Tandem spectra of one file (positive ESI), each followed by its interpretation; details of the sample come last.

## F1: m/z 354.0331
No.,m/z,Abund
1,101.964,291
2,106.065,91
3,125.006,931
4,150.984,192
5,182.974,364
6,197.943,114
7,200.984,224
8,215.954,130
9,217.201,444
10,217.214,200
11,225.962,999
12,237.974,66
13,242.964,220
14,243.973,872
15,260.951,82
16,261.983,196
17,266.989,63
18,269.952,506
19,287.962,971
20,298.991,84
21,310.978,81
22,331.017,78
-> Reads as inorganic or metal-containing ion. RT = 1.0 min

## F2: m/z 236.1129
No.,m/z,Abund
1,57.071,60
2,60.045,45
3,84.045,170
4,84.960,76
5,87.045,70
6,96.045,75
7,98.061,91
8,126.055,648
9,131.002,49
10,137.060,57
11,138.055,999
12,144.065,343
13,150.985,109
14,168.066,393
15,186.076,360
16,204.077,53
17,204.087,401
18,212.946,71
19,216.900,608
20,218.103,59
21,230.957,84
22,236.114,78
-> [M+H]+ of C9H17NO6; probably Methyl 2-acetamido-2-deoxy-glucopyranoside, COC1OC(CO)C(O)C(O)C1NC(C)=O or a near isomer. RT = 1.1 min.
Peak formulas, by exact mass: 236.114: precursor; 218.103: C9H16NO5+; 204.087: C8H14NO5+; 186.076: C8H12NO4+; 168.066: C8H10NO3+; 144.065: C6H10NO3+; 138.055: C7H8NO2+; 137.060: C8H9O2+; 126.055: C6H8NO2+; 98.061: C5H8NO+; 96.045: C5H6NO+; 87.045: C4H7O2+; 84.045: C4H6NO+; 60.045: C2H6NO+; 57.071: C4H9+

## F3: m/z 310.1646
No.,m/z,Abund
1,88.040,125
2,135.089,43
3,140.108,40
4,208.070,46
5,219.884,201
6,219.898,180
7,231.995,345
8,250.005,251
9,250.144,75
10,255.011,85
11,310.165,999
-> Composition C16H24NO5+; not identified further. A better scan would help confirm this. RT = 1.1 min

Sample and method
Source given for the study: environmental samples
Study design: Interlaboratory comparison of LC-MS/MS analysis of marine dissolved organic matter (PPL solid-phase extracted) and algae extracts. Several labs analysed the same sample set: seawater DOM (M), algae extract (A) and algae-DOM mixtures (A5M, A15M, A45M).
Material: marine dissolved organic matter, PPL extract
Method: laboratory 8
Extract: PPL solid-phase extraction
Project: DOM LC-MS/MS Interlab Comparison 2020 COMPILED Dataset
Tags: Dissolved Organic Matter, interlab comparison
Accession: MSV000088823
